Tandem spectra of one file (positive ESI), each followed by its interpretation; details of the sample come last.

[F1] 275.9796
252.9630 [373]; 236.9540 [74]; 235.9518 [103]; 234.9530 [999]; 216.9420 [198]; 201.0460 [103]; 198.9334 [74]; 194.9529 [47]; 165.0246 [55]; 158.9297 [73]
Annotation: Likely inorganic or metal-containing ion. It comes off at 1.9 min.

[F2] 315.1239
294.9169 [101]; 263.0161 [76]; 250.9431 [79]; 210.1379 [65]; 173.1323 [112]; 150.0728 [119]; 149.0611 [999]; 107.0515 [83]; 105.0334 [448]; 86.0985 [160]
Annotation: Peaks explained: 149.0611 C9H9O2+, 105.0334 C7H5O+. Tentatively Diethylene glycol dibenzoate, O=C(OCCOCCOC(=O)c1ccccc1)c1ccccc1 (C18H18O5, [M+H]+). It comes off at 1.9 min.
Ranked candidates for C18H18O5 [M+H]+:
  Diethylene glycol dibenzoate, O=C(OCCOCCOC(=O)c1ccccc1)c1ccccc1 (0.64)
  not listed (0.36)

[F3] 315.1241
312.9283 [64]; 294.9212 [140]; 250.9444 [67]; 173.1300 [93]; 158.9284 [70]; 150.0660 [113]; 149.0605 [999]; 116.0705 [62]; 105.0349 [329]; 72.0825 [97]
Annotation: Tentatively Diethylene glycol dibenzoate, O=C(OCCOCCOC(=O)c1ccccc1)c1ccccc1 (C18H18O5, [M+H]+). This scan alone may not settle the call. It comes off at 2.0 min.
Ranked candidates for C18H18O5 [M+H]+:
  Diethylene glycol dibenzoate, O=C(OCCOCCOC(=O)c1ccccc1)c1ccccc1 (0.59)
  not listed (0.41)

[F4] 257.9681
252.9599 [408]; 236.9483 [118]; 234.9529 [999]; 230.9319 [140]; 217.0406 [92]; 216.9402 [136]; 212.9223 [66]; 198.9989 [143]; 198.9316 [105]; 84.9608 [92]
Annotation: Likely inorganic or metal-containing ion. It comes off at 2.0 min.

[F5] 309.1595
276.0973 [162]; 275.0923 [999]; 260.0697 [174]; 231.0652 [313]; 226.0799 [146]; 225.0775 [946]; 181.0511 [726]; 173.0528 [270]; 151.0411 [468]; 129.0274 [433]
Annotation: No confident match or formula. It comes off at 2.1 min.

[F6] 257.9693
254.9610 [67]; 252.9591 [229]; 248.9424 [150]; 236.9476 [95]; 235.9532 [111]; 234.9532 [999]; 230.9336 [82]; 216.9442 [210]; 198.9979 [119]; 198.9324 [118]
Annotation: Likely inorganic or metal-containing ion. It comes off at 2.1 min.

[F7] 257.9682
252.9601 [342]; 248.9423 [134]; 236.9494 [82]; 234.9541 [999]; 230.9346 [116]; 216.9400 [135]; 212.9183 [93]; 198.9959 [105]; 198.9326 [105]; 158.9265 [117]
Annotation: Likely inorganic or metal-containing ion. It comes off at 2.2 min.

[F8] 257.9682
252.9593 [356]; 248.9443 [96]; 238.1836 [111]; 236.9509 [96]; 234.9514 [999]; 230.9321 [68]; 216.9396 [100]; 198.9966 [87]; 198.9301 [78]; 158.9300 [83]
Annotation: Likely inorganic or metal-containing ion. It comes off at 2.2 min.

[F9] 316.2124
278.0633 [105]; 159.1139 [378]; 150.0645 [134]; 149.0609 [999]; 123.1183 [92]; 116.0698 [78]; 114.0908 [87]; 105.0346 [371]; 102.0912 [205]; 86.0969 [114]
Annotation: Tentative composition C16H30NO5+. This scan alone may not settle the call. It comes off at 2.3 min.
Ranked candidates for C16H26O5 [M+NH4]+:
  CCCCCC(=O)CCC1C(O)CC(=O)C1CCC(=O)O (0.07)
  13,14-dihydro-15-keto-tetranor Prostaglandin D2, CCCCCC(=O)CCC1C(=O)CC(O)C1CCC(=O)O (0.05)
  not listed (0.88)

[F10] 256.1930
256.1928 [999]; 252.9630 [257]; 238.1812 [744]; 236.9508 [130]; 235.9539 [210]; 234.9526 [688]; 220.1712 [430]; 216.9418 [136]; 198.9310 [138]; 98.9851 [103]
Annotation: Neutral losses: 2 H2O to 220.1712. The ion is C14H26NO3+. This scan alone may not settle the call. It comes off at 2.4 min.

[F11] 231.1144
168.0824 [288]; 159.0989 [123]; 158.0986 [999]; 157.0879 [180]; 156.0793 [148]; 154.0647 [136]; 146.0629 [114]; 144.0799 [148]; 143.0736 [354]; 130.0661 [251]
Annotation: Assigned ions: 168.0824 C12H10N+, 158.0986 C11H12N+, 130.0661 C9H8N+. Likely Tetrahydroharman-3-carboxylic acid, CC1NC(C(=O)O)Cc2c1[nH]c1ccccc21 (C13H14N2O2, [M+H]+). It comes off at 2.4 min.
Ranked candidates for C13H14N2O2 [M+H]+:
  Tetrahydroharman-3-carboxylic acid, CC1NC(C(=O)O)Cc2c1[nH]c1ccccc21 (0.84)
  not listed (0.16)

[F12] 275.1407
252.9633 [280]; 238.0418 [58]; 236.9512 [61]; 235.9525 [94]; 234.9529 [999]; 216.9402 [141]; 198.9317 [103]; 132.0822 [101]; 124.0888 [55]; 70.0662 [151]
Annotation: Low-mass fragments fit 132.0822 C9H10N+, 70.0662 C4H8N+. Possible markers: 70.0662 (proline immonium). It comes off at 2.5 min.

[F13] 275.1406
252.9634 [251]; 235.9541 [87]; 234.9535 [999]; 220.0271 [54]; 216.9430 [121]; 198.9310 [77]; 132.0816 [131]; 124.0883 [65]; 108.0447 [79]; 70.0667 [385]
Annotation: Tentative composition C15H19N2O3+. This scan alone may not settle the call. Much of the strong signal is not assigned to this ion. It comes off at 2.5 min.

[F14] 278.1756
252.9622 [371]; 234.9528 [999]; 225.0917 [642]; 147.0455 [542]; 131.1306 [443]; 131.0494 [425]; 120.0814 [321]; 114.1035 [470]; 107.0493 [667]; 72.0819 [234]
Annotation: Low-mass fragments fit 131.1306 C5H15N4+, 120.0814 C8H10N+, 72.0819 C4H10N+. Possible markers: 120.0814 (phenylalanine immonium). It comes off at 2.8 min.

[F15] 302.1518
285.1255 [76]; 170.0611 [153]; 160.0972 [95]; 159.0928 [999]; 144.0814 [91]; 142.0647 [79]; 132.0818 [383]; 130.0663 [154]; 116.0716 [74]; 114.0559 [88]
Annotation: Assigned ions: 170.0611 C11H8NO+, 159.0928 C10H11N2+, 144.0814 C10H10N+, 132.0818 C9H10N+, 130.0663 C9H8N+, 114.0559 C5H8NO2+. Likely trp-pro, NC(Cc1c[nH]c2ccccc12)C(=O)N1CCCC1C(=O)O or a close isomer (C16H19N3O3, [M+H]+). Class: Carboxylic acids and derivatives. It comes off at 2.8 min.
Ranked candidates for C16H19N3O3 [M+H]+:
  trp-pro, NC(Cc1c[nH]c2ccccc12)C(=O)N1CCCC1C(=O)O (0.82)
  not listed (0.18)

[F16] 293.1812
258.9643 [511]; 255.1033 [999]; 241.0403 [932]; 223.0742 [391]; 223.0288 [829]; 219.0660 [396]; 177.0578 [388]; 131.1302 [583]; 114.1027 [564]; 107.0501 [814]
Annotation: Low-mass fragments fit 131.1302 C5H15N4+, 114.1027 C5H12N3+. It comes off at 2.9 min.

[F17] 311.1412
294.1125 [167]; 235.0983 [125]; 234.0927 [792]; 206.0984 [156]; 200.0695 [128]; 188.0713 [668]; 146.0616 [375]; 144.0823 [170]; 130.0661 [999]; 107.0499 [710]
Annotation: Fragments: 234.0927 C16H12NO+, 130.0661 C9H8N+, 107.0499 C7H7O+. Tentatively O=C(O)C(Cc1c[nH]c2ccccc12)NCc1ccc(O)cc1 or a related isomer (C18H18N2O3, [M+H]+). It comes off at 2.9 min.
Ranked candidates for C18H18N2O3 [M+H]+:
  O=C(O)C(Cc1c[nH]c2ccccc12)NCc1ccc(O)cc1 (0.28)
  O=C(O)C(Cc1c[nH]c2ccccc12)NCc1ccccc1O (0.04)
  not listed (0.68)

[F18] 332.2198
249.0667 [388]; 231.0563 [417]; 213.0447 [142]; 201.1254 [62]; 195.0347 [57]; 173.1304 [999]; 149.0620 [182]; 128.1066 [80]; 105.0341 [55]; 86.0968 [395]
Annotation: Assigned ions: 201.1254 C9H17N2O3+, 173.1304 C8H17N2O2+, 149.0620 C9H9O2+, 86.0968 C5H12N+. Tentative composition C15H30N3O5+. It comes off at 3.0 min.
Ranked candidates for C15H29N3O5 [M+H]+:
  Ser-Leu-Leu, CC(C)CC(NC(=O)C(CC(C)C)NC(=O)C(N)CO)C(=O)O (0.20)
  Ser-Ile-Ile, CCC(C)C(NC(=O)C(NC(=O)C(N)CO)C(C)CC)C(=O)O (0.15)
  Ser-Ile-Leu, CCC(C)C(NC(=O)C(N)CO)C(=O)NC(CC(C)C)C(=O)O (0.08)
  Thr-Val-Ile, CCC(C)C(NC(=O)C(NC(=O)C(N)C(C)O)C(C)C)C(=O)O (0.07)
  Thr-Val-Leu, CC(C)CC(NC(=O)C(NC(=O)C(N)C(C)O)C(C)C)C(=O)O (0.04)
  not listed (0.46)

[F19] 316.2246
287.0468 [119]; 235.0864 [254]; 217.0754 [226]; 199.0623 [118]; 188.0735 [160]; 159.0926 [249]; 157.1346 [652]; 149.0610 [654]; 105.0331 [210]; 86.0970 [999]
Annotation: Likely formula C15H29N3O4 ([M+H]+, ion C15H30N3O4+). This scan alone may not settle the call. It comes off at 3.1 min.
Ranked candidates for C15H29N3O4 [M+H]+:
  Ala-Leu-Leu, CC(C)CC(NC(=O)C(CC(C)C)NC(=O)C(C)N)C(=O)O (0.10)
  Ala-Leu-Ile, CCC(C)C(NC(=O)C(CC(C)C)NC(=O)C(C)N)C(=O)O (0.04)
  Ala-Ile-Ile, CCC(C)C(NC(=O)C(NC(=O)C(C)N)C(C)CC)C(=O)O (0.03)
  Ala-Ile-Leu, CCC(C)C(NC(=O)C(C)N)C(=O)NC(CC(C)C)C(=O)O (0.03)
  not listed (0.80)

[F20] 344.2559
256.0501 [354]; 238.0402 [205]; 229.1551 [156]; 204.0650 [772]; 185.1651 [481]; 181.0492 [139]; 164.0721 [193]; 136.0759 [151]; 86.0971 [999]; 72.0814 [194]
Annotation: Likely formula C17H33N3O4 ([M+H]+, ion C17H34N3O4+). This scan alone may not settle the call. It comes off at 3.1 min.

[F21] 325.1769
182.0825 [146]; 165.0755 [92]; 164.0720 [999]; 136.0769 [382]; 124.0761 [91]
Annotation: Tentative composition C16H25N2O5+. This spectrum alone may not be enough to confirm it. It comes off at 3.1 min.

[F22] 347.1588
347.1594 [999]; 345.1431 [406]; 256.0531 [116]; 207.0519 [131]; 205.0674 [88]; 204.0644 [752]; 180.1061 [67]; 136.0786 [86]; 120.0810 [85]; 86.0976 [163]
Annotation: Low-mass fragments fit 86.0976 C5H12N+. Possible markers: 86.0976 (leucine or isoleucine immonium). It comes off at 3.1 min.

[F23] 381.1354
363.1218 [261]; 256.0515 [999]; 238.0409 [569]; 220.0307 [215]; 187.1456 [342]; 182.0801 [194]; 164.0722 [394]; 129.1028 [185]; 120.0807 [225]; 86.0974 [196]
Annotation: Low-mass fragments fit 86.0974 C5H12N+. Possible markers: 86.0974 (leucine or isoleucine immonium). Candidate ion formulas, none certain: C16H22N4O5P+ 0.09. It comes off at 3.1 min.

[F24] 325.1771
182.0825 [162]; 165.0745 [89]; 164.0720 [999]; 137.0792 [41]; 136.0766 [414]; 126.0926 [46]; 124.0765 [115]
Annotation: Tentative composition C16H25N2O5+. This spectrum alone may not be enough to confirm it. It comes off at 3.2 min.

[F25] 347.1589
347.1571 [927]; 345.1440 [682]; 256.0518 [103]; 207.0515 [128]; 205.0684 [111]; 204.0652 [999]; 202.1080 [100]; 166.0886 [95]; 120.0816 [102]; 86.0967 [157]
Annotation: Low-mass fragments fit 166.0886 C9H12NO2+, 120.0816 C8H10N+, 86.0967 C5H12N+. Possible markers: 86.0967 (leucine or isoleucine immonium). It comes off at 3.2 min.

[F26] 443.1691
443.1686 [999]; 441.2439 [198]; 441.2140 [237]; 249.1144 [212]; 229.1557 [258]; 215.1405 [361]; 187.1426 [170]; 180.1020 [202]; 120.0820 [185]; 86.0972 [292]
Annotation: Low-mass fragments fit 120.0820 C8H10N+, 86.0972 C5H12N+. Possible markers: 120.0820 (phenylalanine immonium), 86.0972 (leucine or isoleucine immonium). It comes off at 3.3 min.

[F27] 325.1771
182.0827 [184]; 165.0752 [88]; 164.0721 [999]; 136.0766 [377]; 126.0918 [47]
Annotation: Tentative composition C16H25N2O5+. This spectrum alone may not be enough to confirm it. It comes off at 3.4 min.

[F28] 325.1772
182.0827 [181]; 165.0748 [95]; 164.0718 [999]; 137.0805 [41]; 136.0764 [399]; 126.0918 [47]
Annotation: Tentative composition C16H25N2O5+. This spectrum alone may not be enough to confirm it. It comes off at 3.4 min.

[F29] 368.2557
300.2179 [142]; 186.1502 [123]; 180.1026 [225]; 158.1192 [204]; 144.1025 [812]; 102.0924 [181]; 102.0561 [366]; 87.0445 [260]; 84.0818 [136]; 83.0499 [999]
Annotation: Low-mass fragments fit 102.0561 C4H8NO2+, 87.0445 C4H7O2+, 84.0818 C5H10N+. Candidate ion formulas, none certain: C19H34N3O4+ 0.37. It comes off at 3.6 min.

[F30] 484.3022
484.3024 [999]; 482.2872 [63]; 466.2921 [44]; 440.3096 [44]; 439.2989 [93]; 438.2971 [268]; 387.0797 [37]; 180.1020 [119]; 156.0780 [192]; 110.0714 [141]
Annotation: Neutral losses: H2O to 466.2921, CH2O2 to 438.2971. Assigned ions: 438.2971 C23H40N3O5+, 156.0780 C6H10N3O2+. Tentative composition C24H42N3O7+. It comes off at 3.6 min.

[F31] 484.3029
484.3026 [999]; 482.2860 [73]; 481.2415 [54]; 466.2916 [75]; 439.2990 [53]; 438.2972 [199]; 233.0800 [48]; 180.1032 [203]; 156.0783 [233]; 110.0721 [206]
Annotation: Neutral losses: H2O to 466.2916, CH2O2 to 438.2972. Candidate ion formulas, none certain: C24H42N3O7+ 0.46. It comes off at 3.7 min.

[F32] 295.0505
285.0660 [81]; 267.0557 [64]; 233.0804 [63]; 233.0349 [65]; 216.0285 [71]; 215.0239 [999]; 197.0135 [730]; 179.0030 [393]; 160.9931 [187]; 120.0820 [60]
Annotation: Likely metal adduct ion. It comes off at 3.7 min.

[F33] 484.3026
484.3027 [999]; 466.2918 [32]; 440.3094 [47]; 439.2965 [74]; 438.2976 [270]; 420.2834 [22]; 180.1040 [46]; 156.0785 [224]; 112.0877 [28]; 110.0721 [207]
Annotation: Neutral losses: H2O to 466.2918, CH2O2 to 438.2976. Candidate ion formulas, none certain: C24H42N3O7+ 0.59; C28H42N3O2S+ 0.22. Top candidate: [M+H]+ of C24H41N3O7. If C24H42N3O7+: main product ions: 466.2918 C24H40N3O6+, 438.2976 C23H40N3O5+, 180.1040 C10H14NO2+, 156.0785 C6H10N3O2+, 112.0877 C5H10N3+, 110.0721 C5H8N3+. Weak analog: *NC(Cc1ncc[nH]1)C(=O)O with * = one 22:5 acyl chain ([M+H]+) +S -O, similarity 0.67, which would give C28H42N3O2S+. It comes off at 3.7 min.

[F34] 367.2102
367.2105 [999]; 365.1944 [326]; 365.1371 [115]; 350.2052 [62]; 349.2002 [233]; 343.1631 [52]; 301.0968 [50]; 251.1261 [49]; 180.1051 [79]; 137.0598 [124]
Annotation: Neutral losses: H2O to 349.2002. Assigned ions: 349.2002 C18H30NaO5+, 251.1261 C12H20NaO4+, 137.0598 C8H9O2+. Tentative composition C18H32NaO6+. It comes off at 3.8 min.

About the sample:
Organism or sample type: Homo sapiens
Acquired on: impact
Preparation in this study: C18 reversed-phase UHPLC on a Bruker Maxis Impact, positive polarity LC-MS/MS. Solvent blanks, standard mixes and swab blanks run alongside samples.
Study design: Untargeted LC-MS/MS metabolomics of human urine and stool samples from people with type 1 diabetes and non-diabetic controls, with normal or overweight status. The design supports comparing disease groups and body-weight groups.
Run details: method: C18 RP-UHPLC, positive mode, Bruker Maxis Impact; material: Stool
Dataset: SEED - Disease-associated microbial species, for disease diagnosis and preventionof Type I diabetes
